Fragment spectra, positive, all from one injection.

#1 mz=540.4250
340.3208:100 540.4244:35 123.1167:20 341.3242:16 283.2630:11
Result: Ion C31H58NO6+, likely [M+H]+ of C31H57NO6; structure open. Class: Fatty Acyls. Estimated probability 0.81. RT = 7.6 min.
Assigned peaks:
  540.4244 = precursor
  340.3208 = C21H42NO2+
  283.2630 = C18H35O2+
  123.1167 = C9H15+
Possible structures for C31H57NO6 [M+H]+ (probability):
  CCCCCCCCCCCCCCCC(=O)OCCN1C(C)(C)CC(OC(=O)CCC(=O)O)CC1(C)C (in silico): 23%
  something else: 77%

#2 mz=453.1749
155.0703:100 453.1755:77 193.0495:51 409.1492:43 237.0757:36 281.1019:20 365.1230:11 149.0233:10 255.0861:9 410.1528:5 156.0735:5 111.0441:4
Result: Tentatively O=C1CCCCC(=O)OCCOCCOC(=O)c2cccc(c2)C(=O)OCCOCCO1 or a related isomer (C22H28O10, [M+H]+). Class: Carboxylic acids and derivatives. Estimated probability 0.51. RT = 5.4 min.
Assigned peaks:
  453.1755 = precursor
  409.1492 = C20H25O9+ (C2H4O lost)
  365.1230 = C18H21O8+ (C4H8O2 lost)
  281.1019 = C14H17O6+
  255.0861 = C12H15O6+
  237.0757 = C12H13O5+
  193.0495 = C10H9O4+
  155.0703 = C8H11O3+
  149.0233 = C8H5O3+
  111.0441 = C6H7O2+
Possible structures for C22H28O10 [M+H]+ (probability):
  O=C1CCCCC(=O)OCCOCCOC(=O)c2ccccc2C(=O)OCCOCCO1: 30%
  O=C1CCCCC(=O)OCCOCCOC(=O)c2cccc(c2)C(=O)OCCOCCO1: 23%
  O=C1CCCCC(=O)OCCOCCOC(=O)c2ccc(cc2)C(=O)OCCOCCO1 (in silico): 3%
  something else: 44%

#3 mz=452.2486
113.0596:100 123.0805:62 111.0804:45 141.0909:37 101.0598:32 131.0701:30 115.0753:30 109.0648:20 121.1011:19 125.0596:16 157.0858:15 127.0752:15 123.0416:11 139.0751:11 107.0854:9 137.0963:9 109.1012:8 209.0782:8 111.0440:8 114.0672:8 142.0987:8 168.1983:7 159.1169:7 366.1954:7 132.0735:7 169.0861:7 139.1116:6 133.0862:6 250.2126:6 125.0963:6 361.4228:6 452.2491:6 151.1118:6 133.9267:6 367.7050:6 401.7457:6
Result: Ion formula probably C20H38NO10+. Estimated probability 0.55. RT = 6.6 min.
Assigned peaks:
  452.2491 = precursor
  169.0861 = C9H13O3+
  159.1169 = C12H15+
  157.0858 = C8H13O3+
  151.1118 = C10H15O+
  141.0909 = C8H13O2+
  139.1116 = C9H15O+
  139.0751 = C8H11O2+
  137.0963 = C9H13O+
  133.0862 = C6H13O3+
  131.0701 = C6H11O3+
  127.0752 = C7H11O2+
  125.0963 = C8H13O+
  125.0596 = C7H9O2+
  123.0805 = C8H11O+
  121.1011 = C9H13+
  115.0753 = C6H11O2+
  113.0596 = C6H9O2+
  111.0804 = C7H11O+
  111.0440 = C6H7O2+
  109.1012 = C8H13+
  109.0648 = C7H9O+
  107.0854 = C8H11+
  101.0598 = C5H9O2+

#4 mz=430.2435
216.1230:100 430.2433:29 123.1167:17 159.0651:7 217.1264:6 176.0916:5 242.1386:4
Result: Likely COC(=O)CCC(=O)OCCN1C(C)(C)CC(OC(=O)CCC(=O)OC)CC1(C)C (C21H35NO8, [M+H]+). Class: Carboxylic acids and derivatives. Estimated probability 0.78. RT = 3.0 min.
Assigned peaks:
  430.2433 = precursor
  242.1386 = C12H20NO4+
  216.1230 = C10H18NO4+
  176.0916 = C7H14NO4+
  159.0651 = C7H11O4+
  123.1167 = C9H15+
Possible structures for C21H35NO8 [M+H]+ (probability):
  COC(=O)CCC(=O)OCCN1C(C)(C)CC(OC(=O)CCC(=O)OC)CC1(C)C: 78%
  something else: 22%

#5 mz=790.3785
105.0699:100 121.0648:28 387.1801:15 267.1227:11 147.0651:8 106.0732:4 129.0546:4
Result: Ion formula probably C44H56NO12+. Another ion of the same compound would help confirm this. Estimated probability 0.70. RT = 5.9 min.
Assigned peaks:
  387.1801 = C22H27O6+
  267.1227 = C14H19O5+
  147.0651 = C6H11O4+
  129.0546 = C6H9O3+
  121.0648 = C8H9O+
  105.0699 = C8H9+

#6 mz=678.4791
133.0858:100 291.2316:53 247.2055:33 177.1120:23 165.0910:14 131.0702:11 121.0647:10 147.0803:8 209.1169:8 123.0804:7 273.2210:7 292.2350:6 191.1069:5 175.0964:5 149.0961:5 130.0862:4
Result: Tentatively CCCCCCCCCc1ccc(OCCOCCOCCOCCOCCOCCOCCOCCOCCOCCO)cc1 or a related isomer (C35H64O11, [M+NH4]+). Class: Phenol ethers. Estimated probability 0.52. RT = 7.6 min.
Assigned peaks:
  291.2316 = C19H31O2+
  273.2210 = C19H29O+
  247.2055 = C17H27O+
  209.1169 = C12H17O3+
  191.1069 = C12H15O2+
  177.1120 = C8H17O4+
  175.0964 = C8H15O4+
  165.0910 = C10H13O2+
  149.0961 = C10H13O+
  147.0803 = C10H11O+
  133.0858 = C6H13O3+
  131.0702 = C6H11O3+
  123.0804 = C8H11O+
  121.0647 = C8H9O+
Possible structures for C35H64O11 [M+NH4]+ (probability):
  CCCCCCCCCc1ccc(OCCOCCOCCOCCOCCOCCOCCOCCOCCOCCO)cc1: 20%
  CCCCCC(C)(CC)c1ccc(OCCOCCOCCOCCOCCOCCOCCOCCOCCOCCO)cc1: 3%
  something else: 77%

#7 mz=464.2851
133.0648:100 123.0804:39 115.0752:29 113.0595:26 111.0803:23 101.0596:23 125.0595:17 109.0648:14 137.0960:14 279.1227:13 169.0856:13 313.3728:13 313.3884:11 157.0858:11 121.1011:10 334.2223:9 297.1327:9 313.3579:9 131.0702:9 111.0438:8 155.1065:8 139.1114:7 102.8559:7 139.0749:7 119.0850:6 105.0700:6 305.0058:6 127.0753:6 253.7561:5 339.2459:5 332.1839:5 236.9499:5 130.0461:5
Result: Small ions: 121.1011 C9H13+, 119.0850 C9H11+, 105.0700 C8H9+. Ranked ion formulas (unconfirmed): C22H42NO9+ (80% of fragment height). RT = 6.1 min

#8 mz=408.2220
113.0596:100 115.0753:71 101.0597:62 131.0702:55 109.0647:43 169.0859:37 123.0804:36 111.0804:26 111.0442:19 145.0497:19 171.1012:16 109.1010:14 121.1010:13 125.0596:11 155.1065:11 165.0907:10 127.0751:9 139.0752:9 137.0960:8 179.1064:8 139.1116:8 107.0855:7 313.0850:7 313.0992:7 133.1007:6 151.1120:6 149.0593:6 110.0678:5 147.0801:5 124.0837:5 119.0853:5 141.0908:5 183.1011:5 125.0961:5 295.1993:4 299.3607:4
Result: Ion C18H34NO9+, likely [M+NH4]+ of C18H30O9; structure open. Estimated probability 0.76. RT = 4.7 min.
Assigned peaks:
  183.1011 = C10H15O3+
  179.1064 = C11H15O2+
  171.1012 = C9H15O3+
  169.0859 = C9H13O3+
  165.0907 = C10H13O2+
  155.1065 = C9H15O2+
  151.1120 = C10H15O+
  149.0593 = C9H9O2+
  147.0801 = C10H11O+
  145.0497 = C6H9O4+
  141.0908 = C8H13O2+
  139.1116 = C9H15O+
  139.0752 = C8H11O2+
  137.0960 = C9H13O+
  133.1007 = C10H13+
  131.0702 = C6H11O3+
  127.0751 = C7H11O2+
  125.0961 = C8H13O+
  125.0596 = C7H9O2+
  123.0804 = C8H11O+
  121.1010 = C9H13+
  119.0853 = C9H11+
  115.0753 = C6H11O2+
  113.0596 = C6H9O2+
  111.0804 = C7H11O+
  111.0442 = C6H7O2+
  109.1010 = C8H13+
  109.0647 = C7H9O+
  107.0855 = C8H11+
  101.0597 = C5H9O2+

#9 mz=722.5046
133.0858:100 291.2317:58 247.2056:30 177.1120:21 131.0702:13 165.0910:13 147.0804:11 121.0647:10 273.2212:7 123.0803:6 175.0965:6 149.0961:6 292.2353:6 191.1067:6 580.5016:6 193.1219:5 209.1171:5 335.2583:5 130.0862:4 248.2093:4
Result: Tentatively CCCCCCCCCc1ccc(OCCOCCOCCOCCOCCOCCOCCOCCOCCOCCOCCO)cc1 or a related isomer (C37H68O12, [M+NH4]+). Class: Phenol ethers. Estimated probability 0.53. RT = 7.6 min.
Assigned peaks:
  335.2583 = C21H35O3+
  291.2317 = C19H31O2+
  273.2212 = C19H29O+
  247.2056 = C17H27O+
  209.1171 = C12H17O3+
  193.1219 = C12H17O2+
  191.1067 = C12H15O2+
  177.1120 = C8H17O4+
  175.0965 = C8H15O4+
  165.0910 = C10H13O2+
  149.0961 = C10H13O+
  147.0804 = C10H11O+
  133.0858 = C6H13O3+
  131.0702 = C6H11O3+
  123.0803 = C8H11O+
  121.0647 = C8H9O+
Possible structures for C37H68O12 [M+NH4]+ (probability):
  CCCCCCCCCc1ccc(OCCOCCOCCOCCOCCOCCOCCOCCOCCOCCOCCO)cc1: 39%
  CCCCCCC(C)(C)c1ccc(OCCOCCOCCOCCOCCOCCOCCOCCOCCOCCOCCO)cc1: 5%
  CCC(C)CCC(CC)c1ccc(OCCOCCOCCOCCOCCOCCOCCOCCOCCOCCOCCO)cc1: 5%
  CCCCCC(C)(CC)c1ccc(OCCOCCOCCOCCOCCOCCOCCOCCOCCOCCOCCO)cc1: 4%
  something else: 47%

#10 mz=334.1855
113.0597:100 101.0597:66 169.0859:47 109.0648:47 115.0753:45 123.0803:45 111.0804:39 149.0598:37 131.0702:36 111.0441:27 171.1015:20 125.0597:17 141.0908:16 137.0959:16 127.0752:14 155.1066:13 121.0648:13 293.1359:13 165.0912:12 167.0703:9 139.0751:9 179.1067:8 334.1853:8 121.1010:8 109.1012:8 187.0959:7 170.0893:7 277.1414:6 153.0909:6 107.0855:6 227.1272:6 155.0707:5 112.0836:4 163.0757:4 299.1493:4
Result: Ion C15H28NO7+, likely [M+NH4]+ of C15H24O7; structure open. This scan alone may not settle the call. Estimated probability 0.82. RT = 4.4 min.
Assigned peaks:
  334.1853 = precursor
  299.1493 = C15H23O6+ (H2O + NH3 lost)
  227.1272 = C12H19O4+
  187.0959 = C9H15O4+
  179.1067 = C11H15O2+
  171.1015 = C9H15O3+
  169.0859 = C9H13O3+
  167.0703 = C9H11O3+
  165.0912 = C10H13O2+
  163.0757 = C10H11O2+
  155.1066 = C9H15O2+
  155.0707 = C8H11O3+
  153.0909 = C9H13O2+
  149.0598 = C9H9O2+
  141.0908 = C8H13O2+
  139.0751 = C8H11O2+
  137.0959 = C9H13O+
  131.0702 = C6H11O3+
  127.0752 = C7H11O2+
  125.0597 = C7H9O2+
  123.0803 = C8H11O+
  121.1010 = C9H13+
  121.0648 = C8H9O+
  115.0753 = C6H11O2+
  113.0597 = C6H9O2+
  111.0804 = C7H11O+
  111.0441 = C6H7O2+
  109.1012 = C8H13+
  109.0648 = C7H9O+
  107.0855 = C8H11+
  101.0597 = C5H9O2+

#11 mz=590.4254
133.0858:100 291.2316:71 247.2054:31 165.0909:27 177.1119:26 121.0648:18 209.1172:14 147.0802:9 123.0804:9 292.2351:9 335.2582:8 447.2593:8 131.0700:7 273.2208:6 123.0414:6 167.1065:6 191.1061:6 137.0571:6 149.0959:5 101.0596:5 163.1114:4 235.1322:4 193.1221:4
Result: Tentatively CCCCCCCCCc1ccc(OCCOCCOCCOCCOCCOCCOCCOCCO)cc1 or a related isomer (C31H56O9, [M+NH4]+). Estimated probability 0.52. RT = 7.7 min.
Assigned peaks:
  447.2593 = C22H39O9+
  291.2316 = C19H31O2+
  273.2208 = C19H29O+
  247.2054 = C17H27O+
  235.1322 = C14H19O3+
  209.1172 = C12H17O3+
  193.1221 = C12H17O2+
  191.1061 = C12H15O2+
  167.1065 = C10H15O2+
  165.0909 = C10H13O2+
  163.1114 = C11H15O+
  149.0959 = C10H13O+
  147.0802 = C10H11O+
  131.0700 = C6H11O3+
  123.0804 = C8H11O+
  121.0648 = C8H9O+
  101.0596 = C5H9O2+
Possible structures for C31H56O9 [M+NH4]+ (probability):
  CCCCCCCCCc1ccc(OCCOCCOCCOCCOCCOCCOCCOCCO)cc1: 32%
  CCCCCCC(C)(C)c1ccc(OCCOCCOCCOCCOCCOCCOCCOCCO)cc1: 6%
  CCC(C)CCC(CC)c1ccc(OCCOCCOCCOCCOCCOCCOCCOCCO)cc1: 4%
  CCCCC(CCCC)c1ccc(OCCOCCOCCOCCOCCOCCOCCOCCO)cc1: 4%
  CCCCCC(C)(CC)c1ccc(OCCOCCOCCOCCOCCOCCOCCOCCO)cc1: 3%
  something else: 51%

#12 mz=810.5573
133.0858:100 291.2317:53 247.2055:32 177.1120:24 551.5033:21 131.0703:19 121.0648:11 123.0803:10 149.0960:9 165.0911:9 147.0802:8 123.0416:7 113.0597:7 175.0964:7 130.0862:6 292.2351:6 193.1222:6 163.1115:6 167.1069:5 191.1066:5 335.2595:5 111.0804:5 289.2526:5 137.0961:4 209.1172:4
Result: Tentatively CCCCCCCCCc1ccc(OCCOCCOCCOCCOCCOCCOCCOCCOCCOCCOCCOCCOCCO)cc1 or a related isomer (C41H76O14, [M+NH4]+). Class: Phenol ethers. Estimated probability 0.52. RT = 7.6 min.
Assigned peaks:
  551.5033 = C35H67O4+
  335.2595 = C21H35O3+
  291.2317 = C19H31O2+
  289.2526 = C20H33O+
  247.2055 = C17H27O+
  209.1172 = C12H17O3+
  193.1222 = C12H17O2+
  191.1066 = C12H15O2+
  177.1120 = C8H17O4+
  175.0964 = C8H15O4+
  167.1069 = C10H15O2+
  165.0911 = C10H13O2+
  163.1115 = C11H15O+
  149.0960 = C10H13O+
  147.0802 = C10H11O+
  137.0961 = C9H13O+
  133.0858 = C6H13O3+
  131.0703 = C6H11O3+
  123.0803 = C8H11O+
  121.0648 = C8H9O+
  113.0597 = C6H9O2+
  111.0804 = C7H11O+
Possible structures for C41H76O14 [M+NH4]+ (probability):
  CCCCCCCCCc1ccc(OCCOCCOCCOCCOCCOCCOCCOCCOCCOCCOCCOCCOCCO)cc1: 38%
  CCC(C)CCC(CC)c1ccc(OCCOCCOCCOCCOCCOCCOCCOCCOCCOCCOCCOCCOCCO)cc1: 6%
  CCCCCCC(C)(C)c1ccc(OCCOCCOCCOCCOCCOCCOCCOCCOCCOCCOCCOCCOCCO)cc1: 5%
  CCCCCC(C)(CC)c1ccc(OCCOCCOCCOCCOCCOCCOCCOCCOCCOCCOCCOCCOCCO)cc1: 4%
  something else: 47%

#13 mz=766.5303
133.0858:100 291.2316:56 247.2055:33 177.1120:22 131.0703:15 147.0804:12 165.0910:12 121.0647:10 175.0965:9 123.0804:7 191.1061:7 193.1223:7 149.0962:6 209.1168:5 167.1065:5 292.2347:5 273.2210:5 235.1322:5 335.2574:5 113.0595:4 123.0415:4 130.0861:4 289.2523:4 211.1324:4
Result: Tentatively CCCCCCCCCc1ccc(OCCOCCOCCOCCOCCOCCOCCOCCOCCOCCOCCOCCO)cc1 or a related isomer (C39H72O13, [M+NH4]+). Class: Phenol ethers. Estimated probability 0.52. RT = 7.6 min.
Assigned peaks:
  335.2574 = C21H35O3+
  291.2316 = C19H31O2+
  289.2523 = C20H33O+
  273.2210 = C19H29O+
  247.2055 = C17H27O+
  235.1322 = C14H19O3+
  211.1324 = C12H19O3+
  209.1168 = C12H17O3+
  193.1223 = C12H17O2+
  191.1061 = C12H15O2+
  177.1120 = C8H17O4+
  175.0965 = C8H15O4+
  167.1065 = C10H15O2+
  165.0910 = C10H13O2+
  149.0962 = C10H13O+
  147.0804 = C10H11O+
  133.0858 = C6H13O3+
  131.0703 = C6H11O3+
  123.0804 = C8H11O+
  121.0647 = C8H9O+
  113.0595 = C6H9O2+
Possible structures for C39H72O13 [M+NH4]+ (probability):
  CCCCCCCCCc1ccc(OCCOCCOCCOCCOCCOCCOCCOCCOCCOCCOCCOCCO)cc1: 36%
  CCC(C)CCC(CC)c1ccc(OCCOCCOCCOCCOCCOCCOCCOCCOCCOCCOCCOCCO)cc1: 4%
  CCCCCCC(C)(C)c1ccc(OCCOCCOCCOCCOCCOCCOCCOCCOCCOCCOCCOCCO)cc1: 3%
  something else: 57%

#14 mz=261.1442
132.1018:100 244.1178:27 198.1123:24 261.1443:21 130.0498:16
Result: Tentatively gamma-Glutamylleucine, CC(C)CC(NC(=O)CCC(N)C(=O)O)C(=O)O or a related isomer (C11H20N2O5, [M+H]+). Class: Carboxylic acids and derivatives. Estimated probability 0.67. RT = 1.1 min.
Assigned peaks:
  261.1443 = precursor
  244.1178 = C11H18NO5+ (NH3 lost)
  198.1123 = C10H16NO3+ (CH5NO2 lost)
  132.1018 = C6H14NO2+
  130.0498 = C5H8NO3+
Possible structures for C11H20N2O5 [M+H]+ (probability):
  gamma-Glutamylleucine, CC(C)CC(NC(=O)CCC(N)C(=O)O)C(=O)O: 67%
  gamma-Glu-Ile, CCC(C)C(NC(=O)CCC(N)C(=O)O)C(=O)O: 9%
  something else: 24%

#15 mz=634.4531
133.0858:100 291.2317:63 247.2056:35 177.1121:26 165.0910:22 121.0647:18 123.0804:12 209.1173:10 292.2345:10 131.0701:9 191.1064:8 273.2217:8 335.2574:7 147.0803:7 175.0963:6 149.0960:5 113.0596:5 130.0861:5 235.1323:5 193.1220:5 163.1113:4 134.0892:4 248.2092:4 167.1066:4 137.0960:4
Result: [M+NH4]+ of C33H60O10; best candidate, uncertain: Nonoxynol-9, CCCCCCCCCc1ccc(OCCOCCOCCOCCOCCOCCOCCOCCOCCO)cc1. Class: Phenol ethers. Estimated probability 0.51. RT = 7.6 min.
Assigned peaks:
  335.2574 = C21H35O3+
  291.2317 = C19H31O2+
  273.2217 = C19H29O+
  247.2056 = C17H27O+
  235.1323 = C14H19O3+
  209.1173 = C12H17O3+
  193.1220 = C12H17O2+
  191.1064 = C12H15O2+
  177.1121 = C8H17O4+
  175.0963 = C8H15O4+
  167.1066 = C10H15O2+
  165.0910 = C10H13O2+
  163.1113 = C11H15O+
  149.0960 = C10H13O+
  147.0803 = C10H11O+
  137.0960 = C9H13O+
  133.0858 = C6H13O3+
  131.0701 = C6H11O3+
  123.0804 = C8H11O+
  121.0647 = C8H9O+
  113.0596 = C6H9O2+
Possible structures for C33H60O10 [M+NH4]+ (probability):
  Nonoxynol-9, CCCCCCCCCc1ccc(OCCOCCOCCOCCOCCOCCOCCOCCOCCO)cc1: 51%
  CCC(C)CCC(CC)c1ccc(OCCOCCOCCOCCOCCOCCOCCOCCOCCO)cc1: 7%
  CCC(C)CC(C)(CC)c1ccc(OCCOCCOCCOCCOCCOCCOCCOCCOCCO)cc1: 6%
  CCCCCCC(C)(C)c1ccc(OCCOCCOCCOCCOCCOCCOCCOCCOCCO)cc1: 5%
  something else: 31%

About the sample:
Sample origin: Streptomyces sp.
Instrument: Q Exactive
Extract: methanol
Time: 14 days
Material: culture extract
Medium: ISP-2 agar
Method: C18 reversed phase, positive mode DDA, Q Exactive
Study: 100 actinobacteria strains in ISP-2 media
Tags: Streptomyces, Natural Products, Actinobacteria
